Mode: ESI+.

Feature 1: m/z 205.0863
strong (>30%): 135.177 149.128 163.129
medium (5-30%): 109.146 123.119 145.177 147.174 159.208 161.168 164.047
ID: Tentative composition C12H13O3+. A better scan would help confirm this. Some main peaks are unassigned, so the spectrum may be mixed. Elutes at 7.5 min.

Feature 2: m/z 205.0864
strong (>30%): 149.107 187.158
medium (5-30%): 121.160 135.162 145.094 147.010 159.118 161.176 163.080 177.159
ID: Tentative composition C12H13O3+. A better scan would help confirm this. Some main peaks are unassigned, so the spectrum may be mixed. Elutes at 6.7 min.

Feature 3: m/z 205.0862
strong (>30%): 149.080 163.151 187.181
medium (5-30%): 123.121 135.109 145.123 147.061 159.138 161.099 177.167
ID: Tentative composition C12H13O3+. A better scan would help confirm this. Some main peaks are unassigned, so the spectrum may be mixed. Elutes at 7.2 min.

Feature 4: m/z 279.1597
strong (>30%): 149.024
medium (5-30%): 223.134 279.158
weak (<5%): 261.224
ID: Peaks explained: 223.134 C13H19O3+, 149.024 C8H5O3+. [M+H]+ of C16H22O4; a weak lead is Dibutyl phthalate, CCCCOC(=O)c1ccccc1C(=O)OCCCC or something close to it. (p = 0.51). Elutes at 6.6 min.
Ranked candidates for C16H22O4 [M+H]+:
  51% Dibutyl phthalate, CCCCOC(=O)c1ccccc1C(=O)OCCCC
  7% Diisobutyl phthalate, CC(C)COC(=O)c1ccccc1C(=O)OCC(C)C
  5% MEHP, CCCCC(CC)COC(=O)c1ccccc1C(=O)O
  37% none of these

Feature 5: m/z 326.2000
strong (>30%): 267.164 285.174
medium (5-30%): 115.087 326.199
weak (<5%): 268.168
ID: By mass alone: 115.087 C5H11N2O+. Tentative formulas, best first: C17H29ClN3O+ (score 0.13, explains 78%). Elutes at 7.2 min.

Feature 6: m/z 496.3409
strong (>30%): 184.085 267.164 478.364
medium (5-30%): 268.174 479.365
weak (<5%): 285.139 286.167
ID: Tentative composition C24H51NO7P+. A better scan would help confirm this. Elutes at 7.2 min.

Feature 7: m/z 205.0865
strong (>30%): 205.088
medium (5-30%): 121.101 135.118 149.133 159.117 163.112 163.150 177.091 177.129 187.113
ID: Mass differences fit CO to 177.091. Composition C12H13O3+; not identified further. A better scan would help confirm this. Elutes at 6.9 min.

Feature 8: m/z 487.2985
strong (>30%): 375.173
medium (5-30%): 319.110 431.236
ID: Mass differences fit C4H8 to 431.236. Peaks explained: 431.236 C25H36O4P+, 375.173 C21H28O4P+, 319.110 C17H20O4P+. Tentatively CC(C)(C)c1cc2c(c(C(C)(C)C)c1)OP(=O)(O)Oc1c(cc(C(C)(C)C)cc1C(C)(C)C)C2 (C29H43O4P, [M+H]+). (p = 0.54). Elutes at 6.4 min.
Ranked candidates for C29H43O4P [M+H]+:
  54% CC(C)(C)c1cc2c(c(C(C)(C)C)c1)OP(=O)(O)Oc1c(cc(C(C)(C)C)cc1C(C)(C)C)C2
  4% CC(C)(C)c1ccc2c(C(C)(C)C)c1Cc1c(C(C)(C)C)ccc(c1C(C)(C)C)OP(=O)(O)O2
  4% COP1(=O)Oc2c(cc(C(C)(C)C)cc2C(C)(C)C)-c2cc(C(C)(C)C)cc(C(C)(C)C)c2O1
  4% CC(C)(C)c1cc2c(c(C(C)(C)C)c1)Cc1c(cc(C(C)(C)C)cc1C(C)(C)C)OP(=O)(O)O2
  34% none of these

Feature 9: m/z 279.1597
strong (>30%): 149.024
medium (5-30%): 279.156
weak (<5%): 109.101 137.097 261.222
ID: [M+H]+ of C16H22O4; a weak lead is Dibutyl phthalate, CCCCOC(=O)c1ccccc1C(=O)OCCCC or something close to it. (p = 0.51). Elutes at 7.0 min.
Ranked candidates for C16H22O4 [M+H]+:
  51% Dibutyl phthalate, CCCCOC(=O)c1ccccc1C(=O)OCCCC
  7% Diisobutyl phthalate, CC(C)COC(=O)c1ccccc1C(=O)OCC(C)C
  5% MEHP, CCCCC(CC)COC(=O)c1ccccc1C(=O)O
  37% none of these

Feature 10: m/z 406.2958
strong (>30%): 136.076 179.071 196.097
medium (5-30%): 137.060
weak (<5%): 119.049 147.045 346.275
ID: Main product ions: 196.097 C10H14NO3+, 179.071 C10H11O3+, 136.076 C8H10NO+. [M+H]+ of C24H39NO4; probably methyl 3-(4-hydroxyphenyl)-2-(tetradecanoylamino)propanoate, CCCCCCCCCCCCCC(=O)NC(Cc1ccc(O)cc1)C(=O)OC or a near isomer. (p = 0.72). Elutes at 7.5 min.
Ranked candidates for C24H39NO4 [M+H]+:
  72% methyl 3-(4-hydroxyphenyl)-2-(tetradecanoylamino)propanoate, CCCCCCCCCCCCCC(=O)NC(Cc1ccc(O)cc1)C(=O)OC
  4% CCCCCCC(CCCCCC)C(=O)NC(Cc1ccc(O)cc1)C(=O)OC
  24% none of these

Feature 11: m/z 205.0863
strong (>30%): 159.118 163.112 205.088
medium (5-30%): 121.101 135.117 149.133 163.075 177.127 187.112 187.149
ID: Mass differences fit C2H2O to 163.075. Tentative composition C12H13O3+. A better scan would help confirm this. Elutes at 6.4 min.

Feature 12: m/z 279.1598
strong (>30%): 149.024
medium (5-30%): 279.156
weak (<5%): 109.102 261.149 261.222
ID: [M+H]+ of C16H22O4; a weak lead is Dibutyl phthalate, CCCCOC(=O)c1ccccc1C(=O)OCCCC or something close to it. Likely class: Benzene and substituted derivatives. (p = 0.51). Elutes at 7.3 min.
Ranked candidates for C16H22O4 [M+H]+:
  51% Dibutyl phthalate, CCCCOC(=O)c1ccccc1C(=O)OCCCC
  7% Diisobutyl phthalate, CC(C)COC(=O)c1ccccc1C(=O)OCC(C)C
  5% MEHP, CCCCC(CC)COC(=O)c1ccccc1C(=O)O
  37% none of these

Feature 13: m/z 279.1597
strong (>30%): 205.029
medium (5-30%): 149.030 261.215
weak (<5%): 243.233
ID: Composition C16H23O4+; not identified further. A better scan would help confirm this. Some main peaks are unassigned, so the spectrum may be mixed. Elutes at 6.6 min.

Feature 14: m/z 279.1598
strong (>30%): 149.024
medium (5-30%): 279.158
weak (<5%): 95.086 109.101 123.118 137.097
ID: [M+H]+ of C16H22O4; a weak lead is Dibutyl phthalate, CCCCOC(=O)c1ccccc1C(=O)OCCCC or something close to it. Likely class: Benzene and substituted derivatives. (p = 0.51). Elutes at 6.2 min.
Ranked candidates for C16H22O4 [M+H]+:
  51% Dibutyl phthalate, CCCCOC(=O)c1ccccc1C(=O)OCCCC
  7% Diisobutyl phthalate, CC(C)COC(=O)c1ccccc1C(=O)OCC(C)C
  5% MEHP, CCCCC(CC)COC(=O)c1ccccc1C(=O)O
  37% none of these

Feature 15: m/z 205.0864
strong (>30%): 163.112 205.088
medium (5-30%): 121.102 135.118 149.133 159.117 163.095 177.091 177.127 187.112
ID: Mass differences fit CO to 177.091. Tentative composition C12H13O3+. A better scan would help confirm this. Elutes at 7.0 min.

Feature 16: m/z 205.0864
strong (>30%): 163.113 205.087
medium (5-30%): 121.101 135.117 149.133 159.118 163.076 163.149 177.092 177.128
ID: Mass differences fit CO to 177.092, C2H2O to 163.076. Tentative composition C12H13O3+. A better scan would help confirm this. Elutes at 6.7 min.

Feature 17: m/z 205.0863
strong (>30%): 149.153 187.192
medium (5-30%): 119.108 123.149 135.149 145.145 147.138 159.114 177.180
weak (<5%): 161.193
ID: Tentative composition C12H13O3+. A better scan would help confirm this. Some main peaks are unassigned, so the spectrum may be mixed. Elutes at 6.4 min.

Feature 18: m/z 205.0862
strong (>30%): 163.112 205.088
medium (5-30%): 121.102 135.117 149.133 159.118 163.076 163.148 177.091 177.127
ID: Mass differences fit CO to 177.091, C2H2O to 163.076. Tentative composition C12H13O3+. A better scan would help confirm this. Elutes at 7.4 min.

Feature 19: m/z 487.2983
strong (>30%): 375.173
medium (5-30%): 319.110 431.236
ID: Mass differences fit C4H8 to 431.236. Fragment formulas: 431.236 C25H36O4P+, 375.173 C21H28O4P+, 319.110 C17H20O4P+. Tentatively CC(C)(C)c1cc2c(c(C(C)(C)C)c1)OP(=O)(O)Oc1c(cc(C(C)(C)C)cc1C(C)(C)C)C2 (C29H43O4P, [M+H]+). (p = 0.53). Elutes at 6.6 min.
Ranked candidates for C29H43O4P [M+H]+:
  53% CC(C)(C)c1cc2c(c(C(C)(C)C)c1)OP(=O)(O)Oc1c(cc(C(C)(C)C)cc1C(C)(C)C)C2
  4% CC(C)(C)c1ccc2c(C(C)(C)C)c1Cc1c(C(C)(C)C)ccc(c1C(C)(C)C)OP(=O)(O)O2
  4% COP1(=O)Oc2c(cc(C(C)(C)C)cc2C(C)(C)C)-c2cc(C(C)(C)C)cc(C(C)(C)C)c2O1
  4% CC(C)(C)c1cc2c(c(C(C)(C)C)c1)Cc1c(cc(C(C)(C)C)cc1C(C)(C)C)OP(=O)(O)O2
  35% none of these

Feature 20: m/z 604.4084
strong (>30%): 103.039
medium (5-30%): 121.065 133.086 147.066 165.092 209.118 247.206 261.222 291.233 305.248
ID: Peaks explained: 291.233 C19H31O2+, 133.086 C6H13O3+, 103.039 C4H7O3+. Tentatively CCCCCCCCCc1ccc(OCCOCCOCCOCCOCCOCCOCCOCC(=O)O)cc1 (C31H54O10, [M+NH4]+). (p = 0.64). Elutes at 6.9 min.
Ranked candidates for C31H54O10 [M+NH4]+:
  64% CCCCCCCCCc1ccc(OCCOCCOCCOCCOCCOCCOCCOCC(=O)O)cc1
  6% CCC(C)CCC(CC)c1ccc(OCCOCCOCCOCCOCCOCCOCCOCC(=O)O)cc1
  30% none of these

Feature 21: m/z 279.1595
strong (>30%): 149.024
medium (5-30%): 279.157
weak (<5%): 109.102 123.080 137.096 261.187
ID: [M+H]+ of C16H22O4; a weak lead is Dibutyl phthalate, CCCCOC(=O)c1ccccc1C(=O)OCCCC or something close to it. Likely class: Benzene and substituted derivatives. (p = 0.51). Elutes at 6.4 min.
Ranked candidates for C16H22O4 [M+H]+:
  51% Dibutyl phthalate, CCCCOC(=O)c1ccccc1C(=O)OCCCC
  7% Diisobutyl phthalate, CC(C)COC(=O)c1ccccc1C(=O)OCC(C)C
  5% MEHP, CCCCC(CC)COC(=O)c1ccccc1C(=O)O
  37% none of these

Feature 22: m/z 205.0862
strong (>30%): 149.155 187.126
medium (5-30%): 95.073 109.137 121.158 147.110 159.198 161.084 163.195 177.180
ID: Tentative composition C12H13O3+. A better scan would help confirm this. Some main peaks are unassigned, so the spectrum may be mixed. Elutes at 7.4 min.

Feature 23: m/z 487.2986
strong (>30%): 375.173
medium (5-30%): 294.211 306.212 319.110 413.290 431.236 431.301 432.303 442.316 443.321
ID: Mass differences fit C4H8 to 431.236. Likely formula C29H43O4P ([M+H]+, ion C29H44O4P+). Likely class: Organic phosphoric acids and derivatives. A better scan would help confirm this. (p = 0.87). Elutes at 6.7 min.
Ranked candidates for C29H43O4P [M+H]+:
  43% CC(C)(C)c1cc2c(c(C(C)(C)C)c1)OP(=O)(O)Oc1c(cc(C(C)(C)C)cc1C(C)(C)C)C2
  3% CC(C)(C)c1ccc2c(C(C)(C)C)c1Cc1c(C(C)(C)C)ccc(c1C(C)(C)C)OP(=O)(O)O2
  3% COP1(=O)Oc2c(cc(C(C)(C)C)cc2C(C)(C)C)-c2cc(C(C)(C)C)cc(C(C)(C)C)c2O1
  3% CC(C)(C)c1cc2c(c(C(C)(C)C)c1)Cc1c(cc(C(C)(C)C)cc1C(C)(C)C)OP(=O)(O)O2
  48% none of these

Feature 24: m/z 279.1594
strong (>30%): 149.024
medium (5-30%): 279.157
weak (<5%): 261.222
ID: Likely formula C16H22O4 ([M+H]+, ion C16H23O4+). Likely class: Benzene and substituted derivatives. A better scan would help confirm this. (p = 0.89). Elutes at 7.1 min.
Ranked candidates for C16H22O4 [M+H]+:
  30% Dibutyl phthalate, CCCCOC(=O)c1ccccc1C(=O)OCCCC
  4% Octyl hydrogen phthalate, CCCCCCCCOC(=O)c1ccccc1C(=O)O
  3% Diisobutyl phthalate, CC(C)COC(=O)c1ccccc1C(=O)OCC(C)C
  63% none of these

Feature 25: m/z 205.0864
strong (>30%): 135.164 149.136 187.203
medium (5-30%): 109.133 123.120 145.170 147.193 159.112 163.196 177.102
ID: Tentative composition C12H13O3+. A better scan would help confirm this. Some main peaks are unassigned, so the spectrum may be mixed. Elutes at 7.0 min.

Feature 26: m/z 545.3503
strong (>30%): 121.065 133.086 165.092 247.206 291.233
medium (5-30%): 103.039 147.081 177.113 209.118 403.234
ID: By mass alone: 165.092 C10H13O2+, 133.086 C6H13O3+, 121.065 C8H9O+, 103.039 C4H7O3+. Elutes at 6.6 min.

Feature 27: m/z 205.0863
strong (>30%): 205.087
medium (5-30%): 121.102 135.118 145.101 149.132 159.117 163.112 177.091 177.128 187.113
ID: Mass differences fit CO to 177.091. Tentative composition C12H13O3+. A better scan would help confirm this. Elutes at 7.5 min.

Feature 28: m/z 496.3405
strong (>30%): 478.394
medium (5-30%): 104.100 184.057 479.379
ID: Tentative composition C24H51NO7P+. A better scan would help confirm this. Some main peaks are unassigned, so the spectrum may be mixed. Elutes at 7.5 min.

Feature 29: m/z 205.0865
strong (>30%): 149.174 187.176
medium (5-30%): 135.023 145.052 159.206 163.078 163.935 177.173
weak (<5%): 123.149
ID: Tentative composition C12H13O3+. A better scan would help confirm this. Some main peaks are unassigned, so the spectrum may be mixed. Elutes at 6.9 min.

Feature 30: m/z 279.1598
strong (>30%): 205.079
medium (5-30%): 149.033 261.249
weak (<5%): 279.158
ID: Composition C16H23O4+; not identified further. A better scan would help confirm this. Some main peaks are unassigned, so the spectrum may be mixed. Elutes at 6.3 min.

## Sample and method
MS platform: LTQ Velos ETD
This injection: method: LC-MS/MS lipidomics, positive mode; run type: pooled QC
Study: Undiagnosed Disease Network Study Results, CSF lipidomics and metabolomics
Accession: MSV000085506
